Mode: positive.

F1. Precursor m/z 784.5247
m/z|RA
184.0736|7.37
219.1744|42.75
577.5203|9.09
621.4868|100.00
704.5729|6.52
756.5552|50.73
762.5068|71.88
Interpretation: Best ion formula, uncertain: C48H70N3O6+. Another ion of the same compound would help confirm this. Observed at 5.7 min.

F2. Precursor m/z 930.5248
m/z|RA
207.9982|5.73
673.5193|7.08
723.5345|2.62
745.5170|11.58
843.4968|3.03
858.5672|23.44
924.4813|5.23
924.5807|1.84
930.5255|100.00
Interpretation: Best ion formula, uncertain: C52H78NNaO10P+. Another ion of the same compound would help confirm this. Observed at 5.1 min.

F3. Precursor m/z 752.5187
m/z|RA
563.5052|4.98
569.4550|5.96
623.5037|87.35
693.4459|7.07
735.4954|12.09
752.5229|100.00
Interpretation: Likely CCC=CCC=CCC=CCC=CCC=CCC=CCCC(=O)OC(COC(=O)CCCCCCCCCCCCCCC)COP(=O)(O)OC or a close isomer (C42H71O8P, [M+NH4]+). (p = 0.81). Observed at 5.6 min.
Peak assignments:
- m/z 752.5229 C42H75NO8P+ precursor
- m/z 735.4954 C42H72O8P+
- m/z 563.5052 C36H67O4+

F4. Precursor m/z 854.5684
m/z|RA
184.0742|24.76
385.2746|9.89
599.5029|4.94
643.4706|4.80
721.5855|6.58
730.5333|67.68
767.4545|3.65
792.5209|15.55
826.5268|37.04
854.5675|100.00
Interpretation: Best ion formula, uncertain: C50H81NO8P+. (p = 0.71). Observed at 5.5 min.
Peak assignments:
- m/z 854.5675 C50H81NO8P+ precursor
- m/z 730.5333 C47H73NO3P+
- m/z 599.5029 C39H67O4+
- m/z 385.2746 C25H37O3+
- m/z 184.0742 C5H15NO4P+

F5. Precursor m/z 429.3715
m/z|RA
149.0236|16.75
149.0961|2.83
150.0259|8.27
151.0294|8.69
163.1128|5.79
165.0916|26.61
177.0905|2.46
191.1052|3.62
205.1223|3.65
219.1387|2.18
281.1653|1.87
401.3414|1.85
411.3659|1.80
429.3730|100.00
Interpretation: Composition C29H49O2+; not identified further. This scan alone may not settle the call. (p = 0.91). Observed at 5.4 min.
Chance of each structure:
- Cc1c(C)c2c(c(C)c1O)C=CC(C)(CCCC(C)CCCC(C)CCCC(C)C)O2 as [M+H]+: 10%
- Tocopherylquinone, CC1=C(C)C(=O)C(CCC(C)(O)CCCC(C)CCCC(C)CCCC(C)C)=C(C)C1=O as [M+H-H2O]+: 7%
- Cc1c(C)c2c(c(C)c1O)CCC(C)(CCCC(C)CCCC(C)CCCC(C)(C)O)O2 as [M+H-H2O]+: 3%
- 13-hydroxy-alpha-tocopherol, Cc1c(C)c2c(c(C)c1O)CCC(C)(CCCC(C)CCCC(C)CCCC(C)CO)O2 as [M+H-H2O]+: 3%
- something else: 77%
Peak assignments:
- m/z 429.3730 C29H49O2+ precursor
- m/z 401.3414 C27H45O2+
- m/z 219.1387 C14H19O2+
- m/z 205.1223 C13H17O2+
- m/z 177.0905 C11H13O2+
- m/z 165.0916 C10H13O2+
- m/z 163.1128 C11H15O+
- m/z 149.0961 C10H13O+

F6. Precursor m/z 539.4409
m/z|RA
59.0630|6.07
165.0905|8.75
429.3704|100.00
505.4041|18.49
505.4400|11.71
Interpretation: Candidate ion formulas, none certain: C31H59N2O5+, score 0.86. Assuming C31H59N2O5+: fragments: 505.4041 C30H53N2O4+, 429.3704 C24H49N2O4+, 165.0905 C10H13O2+. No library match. Observed at 5.4 min.

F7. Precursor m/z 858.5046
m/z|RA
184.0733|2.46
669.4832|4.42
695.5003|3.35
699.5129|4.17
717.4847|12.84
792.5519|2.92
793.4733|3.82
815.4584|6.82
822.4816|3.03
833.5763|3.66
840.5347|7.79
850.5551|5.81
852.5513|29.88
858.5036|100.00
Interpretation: Best ion formula, uncertain: C49H74NNaO8P+. Observed at 5.7 min.

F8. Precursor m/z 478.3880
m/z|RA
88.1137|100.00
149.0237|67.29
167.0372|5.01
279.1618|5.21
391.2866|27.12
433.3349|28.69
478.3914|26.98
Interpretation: Best ion formula, uncertain: C29H52NO4+. The call may need more than this one scan. Observed at 5.1 min.

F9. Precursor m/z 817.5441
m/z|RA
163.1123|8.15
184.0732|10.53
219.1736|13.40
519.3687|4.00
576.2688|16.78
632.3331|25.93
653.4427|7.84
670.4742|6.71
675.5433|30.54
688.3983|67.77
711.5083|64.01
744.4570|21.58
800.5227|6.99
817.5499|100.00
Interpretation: Best ion formula, uncertain: C48H73N4O7+. This scan alone may not settle the call. (p = 0.71). Observed at 5.1 min.
Peak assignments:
- m/z 817.5499 C48H73N4O7+ precursor
- m/z 800.5227 C48H70N3O7+
- m/z 744.4570 C44H62N3O7+
- m/z 688.3983 C40H54N3O7+
- m/z 670.4742 C46H60N3O+
- m/z 632.3331 C36H46N3O7+
- m/z 576.2688 C32H38N3O7+
- m/z 184.0732 C9H12O4+•
- m/z 163.1123 C11H15O+

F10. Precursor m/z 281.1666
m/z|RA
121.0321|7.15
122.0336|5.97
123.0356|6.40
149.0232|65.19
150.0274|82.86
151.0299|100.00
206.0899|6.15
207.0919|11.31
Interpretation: Best ion formula, uncertain: C16H23O4+. The selected precursor is its M+2 isotope peak. Observed at 5.2 min.

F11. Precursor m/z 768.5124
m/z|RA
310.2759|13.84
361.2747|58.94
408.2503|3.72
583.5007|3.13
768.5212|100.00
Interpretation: Tentatively the lipid PS O-36:5 (C42H74NO9P, [M+H]+). (p = 0.55). Observed at 5.6 min.
Peak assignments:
- m/z 768.5212 C42H75NO9P+ precursor
- m/z 408.2503 C19H39NO6P+
- m/z 361.2747 C23H37O3+
- m/z 310.2759 C19H36NO2+

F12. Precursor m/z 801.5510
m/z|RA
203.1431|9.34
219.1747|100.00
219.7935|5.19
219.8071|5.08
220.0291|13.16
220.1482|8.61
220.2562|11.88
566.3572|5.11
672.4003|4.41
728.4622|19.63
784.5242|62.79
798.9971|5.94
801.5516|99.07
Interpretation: Tentatively Irganox 3114, CC(C)(C)c1cc(Cn2c(=O)n(Cc3cc(C(C)(C)C)c(O)c(C(C)(C)C)c3)c(=O)n(Cc3cc(C(C)(C)C)c(O)c(C(C)(C)C)c3)c2=O)cc(C(C)(C)C)c1O (C48H69N3O6, [M+NH4]+). (p = 0.66). Observed at 5.6 min.
Chance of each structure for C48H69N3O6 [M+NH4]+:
- Irganox 3114, CC(C)(C)c1cc(Cn2c(=O)n(Cc3cc(C(C)(C)C)c(O)c(C(C)(C)C)c3)c(=O)n(Cc3cc(C(C)(C)C)c(O)c(C(C)(C)C)c3)c2=O)cc(C(C)(C)C)c1O: 66%
- something else: 34%
Peak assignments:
- m/z 801.5516 C48H73N4O6+ precursor
- m/z 784.5242 C48H70N3O6+
- m/z 728.4622 C44H62N3O6+
- m/z 672.4003 C40H54N3O6+
- m/z 566.3572 C33H48N3O5+
- m/z 219.1747 C15H23O+
- m/z 203.1431 C14H19O+

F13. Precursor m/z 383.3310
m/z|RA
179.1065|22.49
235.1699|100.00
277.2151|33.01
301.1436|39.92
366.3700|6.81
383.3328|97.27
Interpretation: Best ion formula, uncertain: C27H43O+. Possibly formed in the source. Much of the strong signal is not assigned to this ion. Observed at 5.3 min.

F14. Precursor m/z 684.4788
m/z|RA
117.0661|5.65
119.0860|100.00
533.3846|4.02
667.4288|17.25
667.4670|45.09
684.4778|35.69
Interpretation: By mass alone: 119.0860 C9H11+, 117.0661 C4H9N2O2+. No confident formula. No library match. Observed at 5.7 min.

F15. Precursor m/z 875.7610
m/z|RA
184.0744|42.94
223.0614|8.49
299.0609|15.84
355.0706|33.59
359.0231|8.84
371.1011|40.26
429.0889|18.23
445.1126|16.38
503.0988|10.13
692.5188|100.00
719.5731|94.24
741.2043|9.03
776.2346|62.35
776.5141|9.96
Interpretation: Best ion formula, uncertain: C50H104N2O7P+. This scan alone may not settle the call. Observed at 5.5 min.

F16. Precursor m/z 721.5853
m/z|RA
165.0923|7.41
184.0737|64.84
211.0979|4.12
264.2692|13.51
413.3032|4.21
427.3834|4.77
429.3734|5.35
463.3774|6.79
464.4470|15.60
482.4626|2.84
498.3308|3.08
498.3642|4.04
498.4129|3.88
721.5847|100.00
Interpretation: Tentatively the lipid SM 34:0;O3 (C39H81N2O7P, [M+H]+). (p = 0.62). Observed at 5.5 min.
Peak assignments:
- m/z 721.5847 C39H82N2O7P+ precursor
- m/z 464.4470 C30H58NO2+
- m/z 413.3032 C20H46O6P+
- m/z 264.2692 C18H34N+
- m/z 211.0979 C11H15O4+
- m/z 184.0737 C5H15NO4P+
- m/z 165.0923 C10H13O2+

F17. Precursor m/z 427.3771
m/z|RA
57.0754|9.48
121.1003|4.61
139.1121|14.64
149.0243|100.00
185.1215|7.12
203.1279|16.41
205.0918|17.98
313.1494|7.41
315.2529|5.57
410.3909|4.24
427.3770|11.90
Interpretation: Ion C26H51O4+, likely [M+H]+ of C26H50O4; structure open. Observed at 5.5 min.

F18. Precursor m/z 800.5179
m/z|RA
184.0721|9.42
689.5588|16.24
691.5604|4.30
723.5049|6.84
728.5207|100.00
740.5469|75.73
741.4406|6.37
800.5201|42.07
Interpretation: Best ion formula, uncertain: C44H76NNaO8P+. Another ion of the same compound would help confirm this. Observed at 5.4 min.

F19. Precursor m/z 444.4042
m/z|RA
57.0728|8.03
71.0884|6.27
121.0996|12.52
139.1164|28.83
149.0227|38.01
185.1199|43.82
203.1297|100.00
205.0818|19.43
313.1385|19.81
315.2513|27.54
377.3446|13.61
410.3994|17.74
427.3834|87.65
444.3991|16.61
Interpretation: Best ion formula, uncertain: C26H54NO4+. Another ion of the same compound would help confirm this. Observed at 5.5 min.

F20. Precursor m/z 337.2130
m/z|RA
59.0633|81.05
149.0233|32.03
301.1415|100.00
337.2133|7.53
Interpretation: Reads as metal adduct ion. (p = 0.54). Observed at 5.1 min.

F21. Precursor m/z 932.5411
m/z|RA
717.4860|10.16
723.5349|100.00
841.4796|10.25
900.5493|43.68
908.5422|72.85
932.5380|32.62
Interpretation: Likely the lipid PS 46:11 (C52H80NO10P, [M+Na]+). Another ion of the same compound would help confirm this. (p = 0.85). Observed at 5.4 min.
Peak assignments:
- m/z 932.5380 C52H80NNaO10P+ precursor
- m/z 841.4796 C49H71NaO8P+

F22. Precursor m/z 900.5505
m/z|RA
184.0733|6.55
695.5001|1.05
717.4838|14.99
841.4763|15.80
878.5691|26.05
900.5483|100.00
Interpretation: Best ion formula, uncertain: C52H80NNaO8P+. (p = 0.78). Observed at 5.4 min.
Peak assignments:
- m/z 900.5483 C52H80NNaO8P+ precursor
- m/z 841.4763 C49H71NaO8P+

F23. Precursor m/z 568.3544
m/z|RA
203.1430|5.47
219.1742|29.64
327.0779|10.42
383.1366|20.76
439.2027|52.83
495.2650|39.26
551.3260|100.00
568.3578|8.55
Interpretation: Ion C34H51NO4P+, likely [M+NH4]+ of C34H47O4P; structure open. (p = 0.89). Observed at 5.6 min.
Chance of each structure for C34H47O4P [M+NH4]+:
- bis(2,4-ditert-butylphenyl) phenyl phosphate, CC(C)(C)c1ccc(OP(=O)(Oc2ccccc2)Oc2ccc(C(C)(C)C)cc2C(C)(C)C)c(C(C)(C)C)c1: 22%
- CC(C)(C)c1ccc(OP(=O)(Oc2ccc(C(C)(C)C)cc2)Oc2ccc(C(C)(C)C)cc2C(C)(C)C)cc1 (in silico): 12%
- something else: 66%
Peak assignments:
- m/z 568.3578 C34H51NO4P+ precursor
- m/z 495.2650 C30H40O4P+
- m/z 439.2027 C26H32O4P+
- m/z 327.0779 C18H16O4P+
- m/z 219.1742 C15H23O+
- m/z 203.1430 C14H19O+

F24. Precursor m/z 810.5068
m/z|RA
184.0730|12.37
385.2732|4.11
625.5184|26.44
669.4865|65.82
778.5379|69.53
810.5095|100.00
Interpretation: Best ion formula, uncertain: C47H73NO8P+. Observed at 5.4 min.

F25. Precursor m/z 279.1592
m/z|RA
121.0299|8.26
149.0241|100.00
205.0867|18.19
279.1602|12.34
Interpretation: [M+H]+ of C16H22O4; a weak lead is Dibutyl phthalate, CCCCOC(=O)c1ccccc1C(=O)OCCCC or something close to it. Likely class: Benzene and substituted derivatives. (p = 0.52). Observed at 5.1 min.
Chance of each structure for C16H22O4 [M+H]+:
- Octyl hydrogen phthalate, CCCCCCCCOC(=O)c1ccccc1C(=O)O: 30%
- Dibutyl phthalate, CCCCOC(=O)c1ccccc1C(=O)OCCCC: 20%
- Diisobutyl phthalate, CC(C)COC(=O)c1ccccc1C(=O)OCC(C)C: 6%
- something else: 44%
Peak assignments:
- m/z 279.1602 C16H23O4+ precursor
- m/z 205.0867 C12H13O3+
- m/z 149.0241 C8H5O3+

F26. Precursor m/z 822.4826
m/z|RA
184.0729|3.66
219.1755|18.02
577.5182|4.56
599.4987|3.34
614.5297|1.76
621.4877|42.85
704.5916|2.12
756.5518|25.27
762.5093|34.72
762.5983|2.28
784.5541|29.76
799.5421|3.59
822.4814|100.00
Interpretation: Best ion formula, uncertain: C48H69KN3O6+. Another ion of the same compound would help confirm this. Observed at 5.7 min.

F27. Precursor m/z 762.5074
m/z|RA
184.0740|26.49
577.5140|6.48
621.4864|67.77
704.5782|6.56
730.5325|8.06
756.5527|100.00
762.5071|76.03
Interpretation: Best ion formula, uncertain: C43H73NO8P+. Observed at 5.7 min.

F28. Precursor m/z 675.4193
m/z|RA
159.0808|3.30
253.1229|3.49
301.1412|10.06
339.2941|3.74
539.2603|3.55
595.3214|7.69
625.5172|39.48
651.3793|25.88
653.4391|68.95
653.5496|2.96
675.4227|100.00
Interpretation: Best ion formula, uncertain: C40H60NaO7+. Another ion of the same compound would help confirm this. Much of the strong signal is not assigned to this ion. Observed at 5.4 min.

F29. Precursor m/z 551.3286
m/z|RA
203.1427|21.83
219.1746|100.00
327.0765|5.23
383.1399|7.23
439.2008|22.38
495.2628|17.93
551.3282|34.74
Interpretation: Ion C34H48O4P+, likely [M+H]+ of C34H47O4P; structure open. This scan alone may not settle the call. (p = 0.79). Observed at 5.6 min.
Chance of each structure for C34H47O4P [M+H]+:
- bis(2,4-ditert-butylphenyl) phenyl phosphate, CC(C)(C)c1ccc(OP(=O)(Oc2ccccc2)Oc2ccc(C(C)(C)C)cc2C(C)(C)C)c(C(C)(C)C)c1: 44%
- something else: 56%
Peak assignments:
- m/z 551.3282 C34H48O4P+ precursor
- m/z 383.1399 C22H24O4P+
- m/z 219.1746 C15H23O+
- m/z 203.1427 C14H19O+

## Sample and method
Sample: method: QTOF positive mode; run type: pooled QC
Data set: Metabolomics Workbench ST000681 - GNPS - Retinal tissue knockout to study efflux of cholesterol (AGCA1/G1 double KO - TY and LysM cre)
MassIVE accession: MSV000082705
